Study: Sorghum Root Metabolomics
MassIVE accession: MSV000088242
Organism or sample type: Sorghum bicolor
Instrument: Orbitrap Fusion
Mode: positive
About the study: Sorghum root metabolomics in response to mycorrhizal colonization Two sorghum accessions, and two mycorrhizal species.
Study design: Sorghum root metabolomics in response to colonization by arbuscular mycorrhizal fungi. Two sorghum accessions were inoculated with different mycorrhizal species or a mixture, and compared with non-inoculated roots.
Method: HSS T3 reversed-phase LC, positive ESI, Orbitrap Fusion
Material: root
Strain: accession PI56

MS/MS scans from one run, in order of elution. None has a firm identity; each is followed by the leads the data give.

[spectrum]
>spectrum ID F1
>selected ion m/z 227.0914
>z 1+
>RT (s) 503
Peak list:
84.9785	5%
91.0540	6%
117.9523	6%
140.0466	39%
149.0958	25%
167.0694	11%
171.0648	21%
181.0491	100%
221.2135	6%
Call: [M+H]+ of C11H14O5; a weak lead is COc1cc(C(=O)CCO)cc(OC)c1O or something close to it. Likely class: Organooxygen compounds. Estimated probability 0.52.
Peaks: 91.0540 C7H7+; 140.0466 C7H8O3+•; 149.0958 C10H13O+ (loss of CH2O4); 167.0694 C9H11O3+ (loss of C2H4O2); 171.0648 C8H11O4+ (loss of C3H4O); 181.0491 C9H9O4+ (loss of C2H6O)
Possible structures for C11H14O5 [M+H]+ (probability): COc1cc(C(=O)CCO)cc(OC)c1O, p=0.29; 3-hydroxy-1-(3-hydroxy-4,5-dimethoxyphenyl)propan-1-one, COc1cc(C(=O)CCO)cc(O)c1OC, p=0.04; other, p=0.67

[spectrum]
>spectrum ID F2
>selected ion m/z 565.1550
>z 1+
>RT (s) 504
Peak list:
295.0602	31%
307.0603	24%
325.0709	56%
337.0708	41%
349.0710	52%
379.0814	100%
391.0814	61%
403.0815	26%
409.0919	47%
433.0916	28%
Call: Ion formula C26H29O14+; adduct and structure open.

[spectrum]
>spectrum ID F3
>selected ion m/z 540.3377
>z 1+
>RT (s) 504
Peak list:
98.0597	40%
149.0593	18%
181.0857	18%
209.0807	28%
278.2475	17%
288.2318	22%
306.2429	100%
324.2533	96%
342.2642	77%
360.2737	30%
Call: Tentative composition C25H50NO11+.

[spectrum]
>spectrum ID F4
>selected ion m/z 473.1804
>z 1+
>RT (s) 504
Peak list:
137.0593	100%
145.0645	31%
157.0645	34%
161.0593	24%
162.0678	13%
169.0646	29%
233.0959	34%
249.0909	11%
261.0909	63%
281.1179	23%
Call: [M+H-H2O]+ of C25H30O10; a weak lead is COc1cc(C2Oc3ccc(C=CCOC4OC(CO)C(O)C(O)C4O)cc3C2CO)ccc1O or something close to it. Likely class: 2-arylbenzofuran flavonoids. Estimated probability 0.52.
Peaks: 137.0593 C8H9O2+; 145.0645 C10H9O+; 157.0645 C11H9O+; 161.0593 C10H9O2+; 162.0678 C10H10O2+•; 169.0646 C12H9O+; 233.0959 C17H13O+; 249.0909 C17H13O2+; 261.0909 C18H13O2+
Possible structures for C25H30O10 [M+H-H2O]+ (probability): COc1cc(C2Oc3ccc(C=CCOC4OC(CO)C(O)C(O)C4O)cc3C2CO)ccc1O, p=0.34; other, p=0.66

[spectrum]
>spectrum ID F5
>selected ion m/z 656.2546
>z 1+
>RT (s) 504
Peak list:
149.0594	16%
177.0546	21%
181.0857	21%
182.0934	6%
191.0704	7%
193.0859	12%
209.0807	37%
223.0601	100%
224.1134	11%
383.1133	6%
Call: Tentative composition C30H42NO15+. Estimated probability 0.82.
Peaks: 149.0594 C9H9O2+; 177.0546 C10H9O3+; 181.0857 C10H13O3+; 191.0704 C11H11O3+; 193.0859 C11H13O3+; 209.0807 C11H13O4+; 223.0601 C11H11O5+

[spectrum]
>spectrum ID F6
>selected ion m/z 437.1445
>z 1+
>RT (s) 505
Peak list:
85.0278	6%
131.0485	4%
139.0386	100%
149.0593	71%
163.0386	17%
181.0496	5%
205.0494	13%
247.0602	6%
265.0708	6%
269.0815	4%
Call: [M+H]+ of C21H24O10; a weak lead is OCC1OC(Oc2cc(O)c3c(c2)OC(c2ccc(O)cc2)C(O)C3)C(O)C(O)C1O or something close to it. Likely class: Flavonoids. Estimated probability 0.57.
Peaks: 85.0278 C4H5O2+; 139.0386 C7H7O3+; 149.0593 C9H9O2+; 163.0386 C9H7O3+; 181.0496 C9H9O4+; 205.0494 C11H9O4+; 247.0602 C13H11O5+; 265.0708 C13H13O6+

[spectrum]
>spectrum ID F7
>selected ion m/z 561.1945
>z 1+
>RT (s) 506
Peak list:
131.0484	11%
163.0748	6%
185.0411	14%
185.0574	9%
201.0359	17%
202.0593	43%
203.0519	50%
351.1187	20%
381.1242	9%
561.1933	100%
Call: [M+Na]+ of C26H34O12; a weak lead is COc1cc(C(OC2OC(CO)C(O)C(O)C2O)C(CO)Oc2ccc(C=CCO)cc2OC)ccc1O or something close to it. Estimated probability 0.53.
Peaks: 131.0484 C9H7O+; 163.0748 C10H11O2+; 185.0411 C6H10NaO5+; 185.0574 C10H10NaO2+; 201.0359 C6H10NaO6+; 202.0593 C10H11NaO3+•; 203.0519 C6H12NaO6+; 351.1187 C19H20NaO5+; 561.1933 C26H34NaO12+ precursor
Possible structures for C26H34O12 [M+Na]+ (probability): COc1cc(C(OC2OC(CO)C(O)C(O)C2O)C(CO)Oc2ccc(C=CCO)cc2OC)ccc1O, p=0.23; COc1ccc(C(OC2OC(CO)C(O)C(O)C2O)C(CO)Oc2ccc(C=CCO)cc2OC)cc1O, p=0.10; Citrusin A, COc1cc(C=CCO)ccc1OC(CO)C(O)c1ccc(OC2OC(CO)C(O)C(O)C2O)c(OC)c1, p=0.06; COc1cc(C(O)C(COC2OC(CO)C(O)C(O)C2O)Oc2ccc(C=CCO)cc2OC)ccc1O, p=0.05; other, p=0.56

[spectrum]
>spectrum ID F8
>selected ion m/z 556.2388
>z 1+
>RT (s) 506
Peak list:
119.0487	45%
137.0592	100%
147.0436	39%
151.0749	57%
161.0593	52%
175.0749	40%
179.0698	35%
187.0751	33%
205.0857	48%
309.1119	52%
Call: [M+NH4]+ of C26H34O12; a weak lead is COc1cc(C(OC2OC(CO)C(O)C(O)C2O)C(CO)Oc2ccc(C=CCO)cc2OC)ccc1O or something close to it. Estimated probability 0.53.
Peaks: 119.0487 C8H7O+; 137.0592 C8H9O2+; 147.0436 C9H7O2+; 151.0749 C9H11O2+; 161.0593 C10H9O2+; 175.0749 C11H11O2+; 179.0698 C10H11O3+; 187.0751 C12H11O2+; 205.0857 C12H13O3+
Possible structures for C26H34O12 [M+NH4]+ (probability): Citrusin A, COc1cc(C=CCO)ccc1OC(CO)C(O)c1ccc(OC2OC(CO)C(O)C(O)C2O)c(OC)c1, p=0.30; COc1ccc(C(OC2OC(CO)C(O)C(O)C2O)C(CO)Oc2ccc(C=CCO)cc2OC)cc1O, p=0.13; COc1cc(C(OC2OC(CO)C(O)C(O)C2O)C(CO)Oc2ccc(C=CCO)cc2OC)ccc1O, p=0.11; COc1cc(C(O)C(CO)Oc2ccc(C=CCOC3OC(CO)C(O)C(O)C3O)cc2OC)ccc1O, p=0.07; COc1cc(C(O)C(COC2OC(CO)C(O)C(O)C2O)Oc2ccc(C=CCO)cc2OC)ccc1O, p=0.07; other, p=0.32

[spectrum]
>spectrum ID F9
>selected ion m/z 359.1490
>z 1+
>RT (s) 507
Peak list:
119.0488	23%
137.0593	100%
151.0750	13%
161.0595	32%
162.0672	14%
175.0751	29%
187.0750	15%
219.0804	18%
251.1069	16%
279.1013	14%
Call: [M+H-H2O]+ of C20H24O7; best candidate, uncertain: COc1cc(C(O)C(CO)Oc2ccc(C=CCO)cc2OC)ccc1O. Estimated probability 0.57.
Peaks: 119.0488 C8H7O+; 137.0593 C8H9O2+; 151.0750 C9H11O2+; 161.0595 C10H9O2+; 162.0672 C10H10O2+•; 175.0751 C11H11O2+; 187.0750 C12H11O2+; 251.1069 C17H15O2+; 279.1013 C18H15O3+ (loss of C2H8O3)
Possible structures for C20H24O7 [M+H-H2O]+ (probability): COc1cc(C(O)C(CO)Oc2ccc(C=CCO)cc2OC)ccc1O, p=0.57; other, p=0.43

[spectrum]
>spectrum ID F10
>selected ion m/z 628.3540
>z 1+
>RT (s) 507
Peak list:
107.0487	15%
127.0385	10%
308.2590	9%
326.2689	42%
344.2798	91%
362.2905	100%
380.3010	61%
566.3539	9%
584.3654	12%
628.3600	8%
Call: Tentative composition C28H54NO14+.

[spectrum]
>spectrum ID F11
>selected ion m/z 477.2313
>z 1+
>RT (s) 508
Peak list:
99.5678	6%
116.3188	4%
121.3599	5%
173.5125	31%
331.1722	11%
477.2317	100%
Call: Tentative composition C20H38NaO11+. A better scan would help confirm this.

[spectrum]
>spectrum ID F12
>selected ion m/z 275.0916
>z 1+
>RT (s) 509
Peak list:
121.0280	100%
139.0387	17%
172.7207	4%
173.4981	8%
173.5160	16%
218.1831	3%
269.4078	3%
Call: Ion formula C15H15O5+; adduct and structure open. Estimated probability 0.96.
Peaks: 121.0280 C7H5O2+; 139.0387 C7H7O3+

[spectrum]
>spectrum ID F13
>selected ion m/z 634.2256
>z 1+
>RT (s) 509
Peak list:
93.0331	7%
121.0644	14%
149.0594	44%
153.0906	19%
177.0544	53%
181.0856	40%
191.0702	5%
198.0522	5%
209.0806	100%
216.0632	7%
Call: By mass alone: 153.0906 C9H13O2+, 121.0644 C8H9O+, 93.0331 C6H5O+.

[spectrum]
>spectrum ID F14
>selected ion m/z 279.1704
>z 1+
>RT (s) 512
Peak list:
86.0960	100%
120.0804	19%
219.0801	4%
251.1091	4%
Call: [M+H]+ of C15H22N2O3; a weak lead is H-Ile-Phe, CCC(C)C(N)C(=O)NC(Cc1ccccc1)C(=O)O or something close to it. Estimated probability 0.64.
Peaks: 86.0960 C5H12N+; 120.0804 C8H10N+
Possible structures for C15H22N2O3 [M+H]+ (probability): H-Ile-Phe, CCC(C)C(N)C(=O)NC(Cc1ccccc1)C(=O)O, p=0.26; other, p=0.74

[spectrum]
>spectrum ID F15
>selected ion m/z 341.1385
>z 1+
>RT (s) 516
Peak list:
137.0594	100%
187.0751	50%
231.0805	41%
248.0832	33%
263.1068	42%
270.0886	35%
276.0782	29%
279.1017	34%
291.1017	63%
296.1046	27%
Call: [M+H-H2O]+ of C20H22O6; a weak lead is pinoresinol, COc1cc(C2OCC3C(c4ccc(O)c(OC)c4)OCC23)ccc1O or something close to it. Estimated probability 0.68.
Peaks: 137.0594 C8H9O2+; 187.0751 C12H11O2+; 231.0805 C17H11O+; 248.0832 C17H12O2+•; 263.1068 C18H15O2+ (loss of C2H6O3); 270.0886 C16H14O4+•; 276.0782 C18H12O3+•; 279.1017 C18H15O3+ (loss of C2H6O2); 291.1017 C19H15O3+ (loss of CH6O2)
Possible structures for C20H22O6 [M+H-H2O]+ (probability): pinoresinol, COc1cc(C2OCC3C(c4ccc(O)c(OC)c4)OCC23)ccc1O, p=0.44; COc1cc(C2c3cc(O)c(OC)cc3CC3C(O)OCC23)ccc1O, p=0.08; COc1cc(C2c3cc(O)c(OC)cc3C(O)C3COCC23)ccc1O, p=0.07; other, p=0.41

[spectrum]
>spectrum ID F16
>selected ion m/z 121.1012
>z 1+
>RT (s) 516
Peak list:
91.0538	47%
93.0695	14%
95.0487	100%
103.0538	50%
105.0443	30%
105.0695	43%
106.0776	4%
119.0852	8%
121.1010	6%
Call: Ion formula C9H13+; adduct and structure open. Some main peaks are unassigned, so the spectrum may be mixed.

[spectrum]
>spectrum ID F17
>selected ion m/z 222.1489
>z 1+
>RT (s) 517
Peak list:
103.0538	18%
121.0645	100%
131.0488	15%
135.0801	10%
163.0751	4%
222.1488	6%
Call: Likely [(2S)-1-methoxy-1-oxo-3-phenylpropan-2-yl]-trimethylazanium, COC(=O)C(Cc1ccccc1)[N+](C)(C)C (C13H20NO2, [M]+). Estimated probability 0.72.
Peaks: 103.0538 C8H7+; 121.0645 C8H9O+; 135.0801 C9H11O+ (loss of C4H9NO); 222.1488 C13H20NO2+ precursor
Possible structures for C13H20NO2 [M]+ (probability): [(2S)-1-methoxy-1-oxo-3-phenylpropan-2-yl]-trimethylazanium, COC(=O)C(Cc1ccccc1)[N+](C)(C)C, p=0.72; other, p=0.28

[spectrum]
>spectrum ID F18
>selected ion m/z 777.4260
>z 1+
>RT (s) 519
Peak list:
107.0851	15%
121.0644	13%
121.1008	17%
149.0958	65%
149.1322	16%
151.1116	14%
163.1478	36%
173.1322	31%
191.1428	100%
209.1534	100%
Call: By mass alone: 173.1322 C13H17+, 163.1478 C12H19+, 151.1116 C10H15O+, 149.1322 C11H17+, 149.0958 C10H13O+, 121.1008 C9H13+, 121.0644 C8H9O+, 107.0851 C8H11+.

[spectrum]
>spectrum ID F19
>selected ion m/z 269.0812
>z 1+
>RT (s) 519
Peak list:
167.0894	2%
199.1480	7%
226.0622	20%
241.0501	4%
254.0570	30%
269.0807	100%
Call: Ion C16H13O4+, likely [M+H]+ of C16H12O4; structure open. Likely class: Flavonoids. Estimated probability 0.88.
Peaks: 226.0622 C14H10O3+•; 254.0570 C15H10O4+•; 269.0807 C16H13O4+ precursor

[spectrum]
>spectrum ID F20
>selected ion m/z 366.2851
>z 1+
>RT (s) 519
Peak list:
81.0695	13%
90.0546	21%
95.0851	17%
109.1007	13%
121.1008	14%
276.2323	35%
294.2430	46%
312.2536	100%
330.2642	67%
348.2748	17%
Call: Ion C18H40NO6+, likely [M+H]+ of C18H39NO6; structure open.

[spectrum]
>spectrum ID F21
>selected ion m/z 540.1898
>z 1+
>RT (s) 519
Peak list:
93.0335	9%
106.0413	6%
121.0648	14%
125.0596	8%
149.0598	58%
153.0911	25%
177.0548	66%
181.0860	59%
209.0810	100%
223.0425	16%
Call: By mass alone: 125.0596 C7H9O2+, 121.0648 C8H9O+, 93.0335 C6H5O+.

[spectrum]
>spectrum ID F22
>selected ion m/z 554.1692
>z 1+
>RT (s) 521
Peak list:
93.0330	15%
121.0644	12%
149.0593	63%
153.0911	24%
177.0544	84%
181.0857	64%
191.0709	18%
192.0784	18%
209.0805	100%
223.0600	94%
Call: By mass alone: 121.0644 C8H9O+, 93.0330 C6H5O+.

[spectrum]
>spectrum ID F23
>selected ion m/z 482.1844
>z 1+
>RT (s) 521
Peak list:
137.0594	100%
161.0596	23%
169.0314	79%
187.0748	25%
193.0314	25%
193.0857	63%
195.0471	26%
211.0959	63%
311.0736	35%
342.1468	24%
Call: Probably not a sample metabolite as such: calcium adduct ion, CaC17H36N3O8S+. Estimated probability 0.57.

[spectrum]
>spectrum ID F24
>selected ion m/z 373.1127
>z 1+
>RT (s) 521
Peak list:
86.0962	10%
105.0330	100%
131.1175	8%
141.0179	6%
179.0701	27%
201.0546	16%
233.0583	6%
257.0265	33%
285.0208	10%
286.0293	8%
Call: Likely O=C(OCC(O)COC1OC(C(=O)O)C(O)C(O)C1O)c1ccccc1 or a close isomer (C16H20O10, [M+H]+). Likely class: Organooxygen compounds. Estimated probability 0.74.
Peaks: 105.0330 C7H5O+; 141.0179 C6H5O4+; 179.0701 C10H11O3+; 201.0546 C12H9O3+
Possible structures for C16H20O10 [M+H]+ (probability): O=C(OCC(O)COC1OC(C(=O)O)C(O)C(O)C1O)c1ccccc1, p=0.37; O=C(OCC(CO)OC1OC(C(=O)O)C(O)C(O)C1O)c1ccccc1 (in silico), p=0.06; other, p=0.57

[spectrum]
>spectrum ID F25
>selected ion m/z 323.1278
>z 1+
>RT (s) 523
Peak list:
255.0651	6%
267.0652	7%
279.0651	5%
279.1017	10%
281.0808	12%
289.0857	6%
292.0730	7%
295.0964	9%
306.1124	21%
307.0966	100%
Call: Ion formula C20H19O4+; adduct and structure open.

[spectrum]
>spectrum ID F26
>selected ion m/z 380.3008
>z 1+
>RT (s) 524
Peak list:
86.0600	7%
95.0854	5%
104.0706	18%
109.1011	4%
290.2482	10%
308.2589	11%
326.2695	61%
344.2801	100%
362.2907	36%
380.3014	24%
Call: Ion C19H42NO6+, likely [M+H]+ of C19H41NO6; structure open.

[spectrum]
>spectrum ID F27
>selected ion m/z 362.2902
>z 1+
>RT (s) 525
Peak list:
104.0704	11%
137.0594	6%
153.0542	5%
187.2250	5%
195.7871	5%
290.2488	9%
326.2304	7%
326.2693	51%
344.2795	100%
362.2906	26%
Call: Ion C19H40NO5+, likely [M+H]+ of C19H39NO5; structure open. Estimated probability 0.83.
Peaks: 104.0704 C4H10NO2+; 137.0594 C8H9O2+; 153.0542 C8H9O3+; 344.2795 C19H38NO4+ (loss of H2O); 362.2906 C19H40NO5+ precursor

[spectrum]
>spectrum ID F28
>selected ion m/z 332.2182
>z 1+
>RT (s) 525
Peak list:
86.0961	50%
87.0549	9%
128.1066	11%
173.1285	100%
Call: [M+H]+ of C15H29N3O5; a weak lead is Ser-Ile-Leu, CCC(C)C(NC(=O)C(N)CO)C(=O)NC(CC(C)C)C(=O)O or something close to it. Likely class: Carboxylic acids and derivatives. Estimated probability 0.51.
Peaks: 86.0961 C5H12N+; 87.0549 C3H7N2O+; 128.1066 C7H14NO+; 173.1285 C8H17N2O2+
Possible structures for C15H29N3O5 [M+H]+ (probability): Ser-Ile-Ile, CCC(C)C(NC(=O)C(NC(=O)C(N)CO)C(C)CC)C(=O)O, p=0.16; Ser-Ile-Leu, CCC(C)C(NC(=O)C(N)CO)C(=O)NC(CC(C)C)C(=O)O, p=0.10; Ser-Leu-Leu, CC(C)CC(NC(=O)C(CC(C)C)NC(=O)C(N)CO)C(=O)O, p=0.04; Ser-Leu-Ile, CCC(C)C(NC(=O)C(CC(C)C)NC(=O)C(N)CO)C(=O)O, p=0.04; other, p=0.66

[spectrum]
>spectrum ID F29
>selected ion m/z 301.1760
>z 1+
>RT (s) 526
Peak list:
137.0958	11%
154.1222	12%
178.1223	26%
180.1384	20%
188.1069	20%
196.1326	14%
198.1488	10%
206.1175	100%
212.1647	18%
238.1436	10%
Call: Ion C14H25N2O5+, likely [M+H]+ of C14H24N2O5; structure open. Estimated probability 0.87.
Peaks: 137.0958 C9H13O+; 154.1222 C9H16NO+; 178.1223 C11H16NO+; 180.1384 C11H18NO+; 188.1069 C12H14NO+; 196.1326 C11H18NO2+; 198.1488 C11H20NO2+; 206.1175 C12H16NO2+ (loss of C2H9NO3); 212.1647 C12H22NO2+ (loss of C2H3NO3); 238.1436 C13H20NO3+ (loss of CH5NO2)

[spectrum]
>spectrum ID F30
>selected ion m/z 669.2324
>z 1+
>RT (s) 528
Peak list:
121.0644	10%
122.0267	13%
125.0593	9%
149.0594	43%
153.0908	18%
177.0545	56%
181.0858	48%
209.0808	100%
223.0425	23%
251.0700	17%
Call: By mass alone: 153.0908 C9H13O2+, 125.0593 C7H9O2+, 121.0644 C8H9O+.

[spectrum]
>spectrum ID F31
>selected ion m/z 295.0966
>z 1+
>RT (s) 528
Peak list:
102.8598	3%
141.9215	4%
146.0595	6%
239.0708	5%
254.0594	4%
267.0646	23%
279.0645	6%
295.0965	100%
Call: Tentative composition C18H15O4+. Estimated probability 0.87.
Peaks: 267.0646 C16H11O4+ (loss of C2H4); 279.0645 C17H11O4+ (loss of CH4); 295.0965 C18H15O4+ precursor
Possible structures for C18H14O4 [M+H]+ (probability): 3-ethoxy-4-(4-phenoxyphenyl)cyclobut-3-ene-1,2-dione, CCOc1c(-c2ccc(Oc3ccccc3)cc2)c(=O)c1=O, p=0.14; other, p=0.86

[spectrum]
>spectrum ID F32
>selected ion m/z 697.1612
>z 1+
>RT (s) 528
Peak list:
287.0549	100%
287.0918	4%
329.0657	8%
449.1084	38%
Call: Likely Kaempferol 3-(6''-malonylglucoside)-7-glucoside, O=C(O)CC(=O)OCC1OC(Oc2c(-c3ccc(O)cc3)oc3cc(OC4OC(CO)C(O)C(O)C4O)cc(O)c3c2=O)C(O)C(O)C1O or a close isomer (C30H32O19, [M+H]+). Estimated probability 0.86.
Peaks: 287.0549 C15H11O6+
Possible structures (probability): Kaempferol 3-(6''-malonylglucoside)-7-glucoside, O=C(O)CC(=O)OCC1OC(Oc2c(-c3ccc(O)cc3)oc3cc(OC4OC(CO)C(O)C(O)C4O)cc(O)c3c2=O)C(O)C(O)C1O as [M+H]+, p=0.08; O=C(O)CC(=O)OCC1OC(Oc2cc3c(O)cc(O)cc3[o+]c2-c2ccc(O)c(OC3OC(CO)C(O)C(O)C3O)c2)C(O)C(O)C1O as [M]+, p=0.08; Cyanidin 3-(6''-malonylglucoside)-5-glucoside, O=C(O)CC(=O)OCC1OC(Oc2cc3c(OC4OC(CO)C(O)C(O)C4O)cc(O)cc3[o+]c2-c2ccc(O)c(O)c2)C(O)C(O)C1O as [M]+, p=0.04; O=C(O)CC(=O)OCC1OC(Oc2c(-c3ccc(OC4OC(CO)C(O)C(O)C4O)cc3)oc3cc(O)cc(O)c3c2=O)C(O)C(O)C1O as [M+H]+ (in silico), p=0.03; other, p=0.77

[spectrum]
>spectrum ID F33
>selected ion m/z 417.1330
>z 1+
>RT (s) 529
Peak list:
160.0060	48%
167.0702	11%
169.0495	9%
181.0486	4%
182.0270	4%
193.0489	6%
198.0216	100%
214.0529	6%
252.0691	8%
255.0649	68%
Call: By mass alone: 169.0495 C8H9O4+, 167.0702 C9H11O3+.

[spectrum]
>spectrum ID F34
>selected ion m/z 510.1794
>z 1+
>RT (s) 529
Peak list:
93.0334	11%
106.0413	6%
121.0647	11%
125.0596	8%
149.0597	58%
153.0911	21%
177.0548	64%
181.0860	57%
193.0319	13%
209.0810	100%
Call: By mass alone: 125.0596 C7H9O2+, 121.0647 C8H9O+, 93.0334 C6H5O+.
